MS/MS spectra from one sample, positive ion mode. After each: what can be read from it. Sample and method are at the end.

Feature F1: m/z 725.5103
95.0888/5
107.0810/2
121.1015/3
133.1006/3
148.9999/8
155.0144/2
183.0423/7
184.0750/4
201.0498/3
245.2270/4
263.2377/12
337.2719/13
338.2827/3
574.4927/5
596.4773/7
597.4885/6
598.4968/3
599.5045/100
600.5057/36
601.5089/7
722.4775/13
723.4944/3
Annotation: C41H74O8P+; most likely C41H73O8P as [M+H]+. No structure assigned. Retention time: 567 s.
Chance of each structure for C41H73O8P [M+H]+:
  CCCCCC=CCC=CCCCCCCCC(=O)OCC(COP(=O)(O)OCC)OC(=O)CCCCCCCC=CCC=CCCCCC 30%
  CCC=CCC=CCC=CCCCCCCCCCC(=O)OC(COC(=O)CCCCCCCC=CCCCCCC)COP(=O)(O)OCC 9%
  none of these 61%
Peak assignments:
  148.9999: C4H6O4P+
  183.0423: C5H12O5P+
  245.2270: C18H29+
  263.2377: C18H31O+
  599.5045: C39H67O4+

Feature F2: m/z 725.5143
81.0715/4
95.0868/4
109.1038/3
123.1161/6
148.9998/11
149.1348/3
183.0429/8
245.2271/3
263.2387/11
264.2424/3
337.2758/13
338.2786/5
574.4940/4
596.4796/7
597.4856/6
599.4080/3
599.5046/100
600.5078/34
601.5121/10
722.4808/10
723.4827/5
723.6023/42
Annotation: C41H74O8P+; most likely C41H73O8P as [M+H]+. No structure assigned. Retention time: 578 s.
Chance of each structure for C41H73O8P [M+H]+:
  CCCCCC=CCC=CCCCCCCCC(=O)OCC(COP(=O)(O)OCC)OC(=O)CCCCCCCC=CCC=CCCCCC 30%
  CCC=CCC=CCC=CCCCCCCCCCC(=O)OC(COC(=O)CCCCCCCC=CCCCCCC)COP(=O)(O)OCC 9%
  none of these 61%
Peak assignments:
  95.0868: C7H11+
  148.9998: C4H6O4P+
  183.0429: C5H12O5P+
  263.2387: C18H31O+
  337.2758: C21H37O3+
  599.5046: C39H67O4+

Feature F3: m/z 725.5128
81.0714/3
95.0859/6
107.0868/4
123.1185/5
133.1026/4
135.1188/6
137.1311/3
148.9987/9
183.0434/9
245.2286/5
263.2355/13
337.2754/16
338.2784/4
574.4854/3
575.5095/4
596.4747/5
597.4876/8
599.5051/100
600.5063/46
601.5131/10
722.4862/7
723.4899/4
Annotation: C41H74O8P+; most likely C41H73O8P as [M+H]+. No structure assigned. Retention time: 597 s.
Chance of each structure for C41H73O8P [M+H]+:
  CCCCCC=CCC=CCCCCCCCC(=O)OCC(COP(=O)(O)OCC)OC(=O)CCCCCCCC=CCC=CCCCCC 30%
  CCC=CCC=CCC=CCCCCCCCCCC(=O)OC(COC(=O)CCCCCCCC=CCCCCCC)COP(=O)(O)OCC 9%
  none of these 61%
Peak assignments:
  95.0859: C7H11+
  107.0868: C8H11+
  183.0434: C5H12O5P+
  245.2286: C18H29+
  337.2754: C21H37O3+
  575.5095: C37H67O4+
  599.5051: C39H67O4+

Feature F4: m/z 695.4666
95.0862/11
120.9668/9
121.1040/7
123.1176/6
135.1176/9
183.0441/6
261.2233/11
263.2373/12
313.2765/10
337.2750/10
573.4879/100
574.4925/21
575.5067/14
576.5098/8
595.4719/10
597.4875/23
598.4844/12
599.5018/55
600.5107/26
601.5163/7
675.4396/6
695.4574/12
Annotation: Ion formula probably C37H69NaO8P+. Retention time: 598 s.
Chance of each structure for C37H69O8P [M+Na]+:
  CCCCCCC=CCCCCCCCC(=O)OCC(COP(=O)(O)OCC)OC(=O)CCCCCCCC=CCCCCCC 11%
  none of these 89%
Peak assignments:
  95.0862: C7H11+
  123.1176: C9H15+
  135.1176: C10H15+
  261.2233: C18H29O+
  313.2765: C19H37O3+
  573.4879: C35H66NaO4+
  575.5067: C35H68NaO4+
  597.4875: C37H66NaO4+
  599.5018: C37H68NaO4+

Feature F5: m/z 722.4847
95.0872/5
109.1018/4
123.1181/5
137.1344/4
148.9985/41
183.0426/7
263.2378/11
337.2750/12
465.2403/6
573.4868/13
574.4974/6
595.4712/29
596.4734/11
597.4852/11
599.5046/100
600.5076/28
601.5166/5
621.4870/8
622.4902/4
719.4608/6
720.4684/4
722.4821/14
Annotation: Tentatively CCC=CCC=CCC=CCCCCCCCCCC(=O)OC(COC(=O)CCCCCCCCCCCCCC)COP(=O)(O)OC or a related isomer (C39H71O8P, [M+Na]+). The selected precursor is its M+1 isotope peak. Retention time: 608 s.

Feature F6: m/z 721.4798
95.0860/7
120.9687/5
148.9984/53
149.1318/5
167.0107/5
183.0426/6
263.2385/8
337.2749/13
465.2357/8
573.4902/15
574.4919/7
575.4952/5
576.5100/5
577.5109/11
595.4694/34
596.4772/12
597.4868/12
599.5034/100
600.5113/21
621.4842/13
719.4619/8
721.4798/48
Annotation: C39H71NaO8P+; most likely C39H71O8P as [M+Na]+. No structure assigned. Retention time: 609 s.
Chance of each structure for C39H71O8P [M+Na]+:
  CCC=CCC=CCC=CCCCCCCCC(=O)OC(COC(=O)CCCCCCCCCCCCCCC)COP(=O)(O)OCC 30%
  CCCCCC=CCCCCCCCC(=O)OCC(COP(=O)(O)OCC)OC(=O)CCCCCCCC=CCC=CCCCCCC 5%
  CCC=CCC=CCC=CCCCCCCCCCC(=O)OC(COC(=O)CCCCCCCCCCCCC)COP(=O)(O)OCC 4%
  none of these 61%
Peak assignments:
  95.0860: C7H11+
  120.9687: C2H2O4P+
  148.9984: C2H7NaO4P+
  263.2385: C18H31O+
  597.4868: C37H66NaO4+
  599.5034: C37H68NaO4+
  721.4798: precursor

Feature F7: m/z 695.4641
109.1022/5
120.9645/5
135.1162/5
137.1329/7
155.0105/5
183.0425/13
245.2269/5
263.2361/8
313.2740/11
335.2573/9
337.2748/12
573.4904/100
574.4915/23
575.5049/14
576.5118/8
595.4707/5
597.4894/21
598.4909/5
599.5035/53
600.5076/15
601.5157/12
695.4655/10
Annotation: Ion formula probably C37H69NaO8P+. Retention time: 616 s.
Chance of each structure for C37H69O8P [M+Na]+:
  CCCCCCC=CCCCCCCCC(=O)OCC(COP(=O)(O)OCC)OC(=O)CCCCCCCC=CCCCCCC 11%
  none of these 89%
Peak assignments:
  109.1022: C8H13+
  137.1329: C10H17+
  245.2269: C18H29+
  263.2361: C16H32NaO+
  313.2740: C19H37O3+
  335.2573: C19H36NaO3+
  573.4904: C35H66NaO4+
  575.5049: C35H68NaO4+
  597.4894: C37H66NaO4+
  599.5035: C37H68NaO4+
  695.4655: precursor

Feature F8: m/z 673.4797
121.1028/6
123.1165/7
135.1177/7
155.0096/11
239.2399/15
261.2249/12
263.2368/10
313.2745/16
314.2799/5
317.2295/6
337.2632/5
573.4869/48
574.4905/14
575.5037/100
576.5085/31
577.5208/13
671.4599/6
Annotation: Neutral losses: H3PO4 to 575.5037. Low-mass fragments fit 135.1177 C10H15+. Retention time: 616 s.

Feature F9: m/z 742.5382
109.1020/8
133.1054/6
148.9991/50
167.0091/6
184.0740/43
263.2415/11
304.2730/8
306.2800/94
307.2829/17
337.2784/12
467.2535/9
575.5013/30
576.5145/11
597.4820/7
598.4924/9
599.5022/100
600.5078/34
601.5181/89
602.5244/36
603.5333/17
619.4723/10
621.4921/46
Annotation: Ion formula C41H77NO8P+; adduct and structure open. Class: Glycerophospholipids. Retention time: 621 s.
Peak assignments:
  109.1020: C8H13+
  184.0740: C5H15NO4P+
  306.2800: C20H36NO+
  337.2784: C24H35N+•
  619.4723: C34H68O7P+

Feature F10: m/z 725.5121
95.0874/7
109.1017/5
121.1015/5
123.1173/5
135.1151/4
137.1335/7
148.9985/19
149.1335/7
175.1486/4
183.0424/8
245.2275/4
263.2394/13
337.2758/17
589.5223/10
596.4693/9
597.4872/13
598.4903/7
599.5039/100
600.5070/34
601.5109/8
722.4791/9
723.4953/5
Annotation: C41H74O8P+; most likely C41H73O8P as [M+H]+. No structure assigned. Retention time: 629 s.
Chance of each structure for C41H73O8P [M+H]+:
  CCCCCC=CCC=CCCCCCCCC(=O)OCC(COP(=O)(O)OCC)OC(=O)CCCCCCCC=CCC=CCCCCC 30%
  CCC=CCC=CCC=CCCCCCCCCCC(=O)OC(COC(=O)CCCCCCCC=CCCCCCC)COP(=O)(O)OCC 9%
  none of these 61%
Peak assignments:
  109.1017: C8H13+
  121.1015: C9H13+
  123.1173: C9H15+
  137.1335: C10H17+
  149.1335: C11H17+
  183.0424: C5H12O5P+
  245.2275: C18H29+
  263.2394: C18H31O+
  337.2758: C21H37O3+
  589.5223: C38H69O4+
  599.5039: C39H67O4+

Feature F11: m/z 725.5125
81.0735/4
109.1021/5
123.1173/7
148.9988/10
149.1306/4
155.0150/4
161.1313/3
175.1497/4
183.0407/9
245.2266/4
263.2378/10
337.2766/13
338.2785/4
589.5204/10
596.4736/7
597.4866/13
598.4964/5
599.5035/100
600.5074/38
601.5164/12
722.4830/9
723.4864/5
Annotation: C41H74O8P+; most likely C41H73O8P as [M+H]+. No structure assigned. Retention time: 630 s.
Chance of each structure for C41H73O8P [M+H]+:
  CCCCCC=CCC=CCCCCCCCC(=O)OCC(COP(=O)(O)OCC)OC(=O)CCCCCCCC=CCC=CCCCCC 30%
  CCC=CCC=CCC=CCCCCCCCCCC(=O)OC(COC(=O)CCCCCCCC=CCCCCCC)COP(=O)(O)OCC 9%
  none of these 61%
Peak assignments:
  109.1021: C8H13+
  123.1173: C9H15+
  245.2266: C18H29+
  263.2378: C18H31O+
  337.2766: C21H37O3+
  589.5204: C38H69O4+
  599.5035: C39H67O4+

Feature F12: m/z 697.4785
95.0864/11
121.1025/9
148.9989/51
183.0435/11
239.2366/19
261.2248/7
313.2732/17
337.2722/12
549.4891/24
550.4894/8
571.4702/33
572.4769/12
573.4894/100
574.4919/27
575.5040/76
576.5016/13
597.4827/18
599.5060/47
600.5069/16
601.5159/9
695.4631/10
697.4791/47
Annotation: C37H71NaO8P+; most likely C37H71O8P as [M+Na]+. No structure assigned. Class: Glycerophospholipids. Retention time: 639 s.
Chance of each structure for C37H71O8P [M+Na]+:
  CCCCCCC=CCCCCCCCC(=O)OC(COC(=O)CCCCCCCCCCCCCCC)COP(=O)(O)OCC 30%
  CCCCCCCCC=CCCCCCCCC(=O)OC(COC(=O)CCCCCCCCCCCCC)COP(=O)(O)OCC 5%
  CCCCC=CCCCCCCCC(=O)OC(COC(=O)CCCCCCCCCCCCCCCCC)COP(=O)(O)OCC 3%
  none of these 62%
Peak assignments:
  95.0864: C7H11+
  121.1025: C9H13+
  148.9989: C2H7NaO4P+
  337.2722: C19H38NaO3+
  571.4702: C35H64NaO4+
  573.4894: C35H66NaO4+
  575.5040: C35H68NaO4+
  599.5060: C37H68NaO4+
  697.4791: precursor

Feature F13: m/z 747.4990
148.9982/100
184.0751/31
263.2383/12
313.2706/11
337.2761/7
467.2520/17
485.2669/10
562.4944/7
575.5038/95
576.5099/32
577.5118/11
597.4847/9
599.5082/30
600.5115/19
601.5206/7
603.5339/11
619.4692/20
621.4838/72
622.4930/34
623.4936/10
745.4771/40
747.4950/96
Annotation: Not annotated. Retention time: 639 s.

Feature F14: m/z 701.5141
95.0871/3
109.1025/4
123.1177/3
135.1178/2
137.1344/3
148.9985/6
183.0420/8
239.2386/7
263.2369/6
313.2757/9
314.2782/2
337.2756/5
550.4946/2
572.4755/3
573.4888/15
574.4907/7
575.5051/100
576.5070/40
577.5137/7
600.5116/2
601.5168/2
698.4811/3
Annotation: C39H74O8P+; most likely C39H73O8P as [M+H]+. No structure assigned. Class: Glycerophospholipids. Retention time: 642 s.
Chance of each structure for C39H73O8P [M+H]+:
  1-palmitoyl-2-linoleoyl-glycero-3-phosphoethanol, CCCCCC=CCC=CCCCCCCCC(=O)OC(COC(=O)CCCCCCCCCCCCCCC)COP(=O)(O)OCC 30%
  CCCCCC=CCC=CCCCCCCCC(=O)OCC(COP(=O)(O)OCC)OC(=O)CCCCCCCCCCCCCCC 13%
  CCCCCC=CCC=CCCCCCCCC(=O)OC(COC(=O)C(C)CCCCCCCCCCCCC)COP(=O)(O)OCC 3%
  none of these 54%
Peak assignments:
  109.1025: C8H13+
  183.0420: C5H12O5P+
  239.2386: C16H31O+
  313.2757: C19H37O3+
  337.2756: C21H37O3+
  573.4888: C37H65O4+
  575.5051: C37H67O4+

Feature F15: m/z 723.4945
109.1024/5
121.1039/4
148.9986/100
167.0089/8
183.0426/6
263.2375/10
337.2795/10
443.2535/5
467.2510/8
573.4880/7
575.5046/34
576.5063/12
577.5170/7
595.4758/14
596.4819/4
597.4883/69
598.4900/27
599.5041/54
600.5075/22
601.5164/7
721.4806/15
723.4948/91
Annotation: Tentatively CCCCCC=CCC=CCCCCCCCC(=O)OCC(COP(=O)(O)OCC)OC(=O)CCCCCCCCCCCCCCC or a related isomer (C39H73O8P, [M+Na]+). Class: Glycerophospholipids. Retention time: 642 s.
Chance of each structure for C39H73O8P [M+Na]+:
  1-palmitoyl-2-linoleoyl-glycero-3-phosphoethanol, CCCCCC=CCC=CCCCCCCCC(=O)OC(COC(=O)CCCCCCCCCCCCCCC)COP(=O)(O)OCC 30%
  CCCCCC=CCC=CCCCCCCCC(=O)OCC(COP(=O)(O)OCC)OC(=O)CCCCCCCCCCCCCCC 20%
  CCCCCC=CCC=CCCCCCCCC(=O)OC(COC(=O)C(C)CCCCCCCCCCCCC)COP(=O)(O)OCC 4%
  none of these 46%
Peak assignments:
  109.1024: C8H13+
  148.9986: C2H7NaO4P+
  167.0089: C2H9NaO5P+
  443.2535: C21H41NaO6P+
  599.5041: C37H68NaO4+
  723.4948: precursor

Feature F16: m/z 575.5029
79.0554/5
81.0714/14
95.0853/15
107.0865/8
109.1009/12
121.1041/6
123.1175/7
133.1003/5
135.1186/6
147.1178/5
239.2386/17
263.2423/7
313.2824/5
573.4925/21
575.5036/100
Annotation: Ion formula probably C37H67O4+. Retention time: 643 s.
Peak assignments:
  79.0554: C6H7+
  95.0853: C7H11+
  107.0865: C8H11+
  109.1009: C8H13+
  123.1175: C9H15+
  147.1178: C11H15+
  239.2386: C16H31O+
  575.5036: precursor

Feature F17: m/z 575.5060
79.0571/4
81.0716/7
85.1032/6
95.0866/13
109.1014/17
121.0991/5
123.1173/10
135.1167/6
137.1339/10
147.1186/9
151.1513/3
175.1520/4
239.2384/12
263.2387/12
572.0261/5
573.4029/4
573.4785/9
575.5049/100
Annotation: Tentative formulas, best first: C37H67O4+ 0.63. Top candidate: [M+H]+ of C37H66O4. If C37H67O4+: fragments: 263.2387 C18H31O+, 239.2384 C16H31O+, 147.1186 C11H15+, 137.1339 C10H17+, 135.1167 C10H15+, 123.1173 C9H15+, 109.1014 C8H13+, 95.0866 C7H11+. Retention time: 644 s.

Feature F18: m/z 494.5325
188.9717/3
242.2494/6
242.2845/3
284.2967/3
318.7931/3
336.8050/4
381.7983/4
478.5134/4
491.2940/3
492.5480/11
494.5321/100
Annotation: Reads as inorganic or metal-containing ion. Retention time: 645 s.

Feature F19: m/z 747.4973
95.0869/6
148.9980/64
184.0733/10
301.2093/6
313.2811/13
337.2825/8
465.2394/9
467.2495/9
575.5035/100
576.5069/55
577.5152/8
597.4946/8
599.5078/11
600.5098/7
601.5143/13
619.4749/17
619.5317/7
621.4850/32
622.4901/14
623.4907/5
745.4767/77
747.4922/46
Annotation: Tentatively CCCCCC=CCC=CCCCCCCCC(=O)OCC(COP(=O)(O)OCC)OC(=O)CCCCCCCC=CCC=CCCCCC or a related isomer (C41H73O8P, [M+Na]+). Retention time: 646 s.
Chance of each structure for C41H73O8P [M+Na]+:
  CCCCCC=CCC=CCCCCCCCC(=O)OCC(COP(=O)(O)OCC)OC(=O)CCCCCCCC=CCC=CCCCCC 52%
  none of these 48%
Peak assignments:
  95.0869: C7H11+
  148.9980: C2H7NaO4P+
  184.0733: C9H12O4+•
  465.2394: C23H39NaO6P+
  575.5035: C35H68NaO4+
  599.5078: C39H67O4+
  747.4922: precursor

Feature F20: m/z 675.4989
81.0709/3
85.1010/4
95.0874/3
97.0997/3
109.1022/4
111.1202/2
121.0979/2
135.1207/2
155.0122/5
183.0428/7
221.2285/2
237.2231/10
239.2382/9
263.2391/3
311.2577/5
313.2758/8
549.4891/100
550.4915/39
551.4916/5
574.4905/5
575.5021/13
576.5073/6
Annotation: Tentatively CCCCCCC=CCCCCCCCC(=O)OC(COC(=O)CCCCCCCCCCCCCCC)COP(=O)(O)OCC or a related isomer (C37H71O8P, [M+H]+). Class: Glycerophospholipids. Retention time: 647 s.
Chance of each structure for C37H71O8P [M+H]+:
  CCCCCCC=CCCCCCCCC(=O)OC(COC(=O)CCCCCCCCCCCCCCC)COP(=O)(O)OCC 61%
  CCCCCCCCCC=CCCCCCCCC(=O)OC(COC(=O)CCCCCCCCCCCC)COP(=O)(O)OCC 5%
  none of these 34%
Peak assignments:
  109.1022: C8H13+
  155.0122: C3H8O5P+
  183.0428: C5H12O5P+
  237.2231: C16H29O+
  239.2382: C16H31O+
  313.2758: C19H37O3+
  549.4891: C35H65O4+

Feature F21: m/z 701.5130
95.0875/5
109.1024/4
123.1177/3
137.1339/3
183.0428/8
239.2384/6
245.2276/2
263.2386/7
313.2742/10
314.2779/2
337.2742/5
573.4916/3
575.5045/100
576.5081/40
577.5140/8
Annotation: C39H74O8P+; most likely C39H73O8P as [M+H]+. No structure assigned. Class: Glycerophospholipids. Retention time: 650 s.
Chance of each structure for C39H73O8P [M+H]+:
  1-palmitoyl-2-linoleoyl-glycero-3-phosphoethanol, CCCCCC=CCC=CCCCCCCCC(=O)OC(COC(=O)CCCCCCCCCCCCCCC)COP(=O)(O)OCC 30%
  CCCCCC=CCC=CCCCCCCCC(=O)OCC(COP(=O)(O)OCC)OC(=O)CCCCCCCCCCCCCCC 13%
  CCCCCC=CCC=CCCCCCCCC(=O)OC(COC(=O)C(C)CCCCCCCCCCCCC)COP(=O)(O)OCC 3%
  none of these 54%
Peak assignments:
  183.0428: C5H12O5P+
  239.2384: C16H31O+
  263.2386: C18H31O+
  313.2742: C19H37O3+
  337.2742: C21H37O3+
  575.5045: C37H67O4+

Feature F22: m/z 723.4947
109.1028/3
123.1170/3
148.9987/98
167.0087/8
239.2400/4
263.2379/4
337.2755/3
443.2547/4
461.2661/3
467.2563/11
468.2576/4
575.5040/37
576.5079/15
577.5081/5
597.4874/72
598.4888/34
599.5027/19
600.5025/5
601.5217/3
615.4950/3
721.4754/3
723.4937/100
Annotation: Tentatively CCCCCC=CCC=CCCCCCCCC(=O)OCC(COP(=O)(O)OCC)OC(=O)CCCCCCCCCCCCCCC or a related isomer (C39H73O8P, [M+Na]+). Class: Glycerophospholipids. Retention time: 650 s.
Chance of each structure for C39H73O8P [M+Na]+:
  1-palmitoyl-2-linoleoyl-glycero-3-phosphoethanol, CCCCCC=CCC=CCCCCCCCC(=O)OC(COC(=O)CCCCCCCCCCCCCCC)COP(=O)(O)OCC 30%
  CCCCCC=CCC=CCCCCCCCC(=O)OCC(COP(=O)(O)OCC)OC(=O)CCCCCCCCCCCCCCC 20%
  CCCCCC=CCC=CCCCCCCCC(=O)OC(COC(=O)C(C)CCCCCCCCCCCCC)COP(=O)(O)OCC 4%
  none of these 46%
Peak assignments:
  148.9987: C2H7NaO4P+
  167.0087: C2H9NaO5P+
  263.2379: C18H31O+
  467.2563: C23H41NaO6P+
  599.5027: C37H68NaO4+
  723.4937: precursor

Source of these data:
Study organism: Homo sapiens
Instrument: maXis II
Material: orange
Food description: Orange fruit
Title: Foodomics - Workshop Dataset
Keywords: Foodomics
Repository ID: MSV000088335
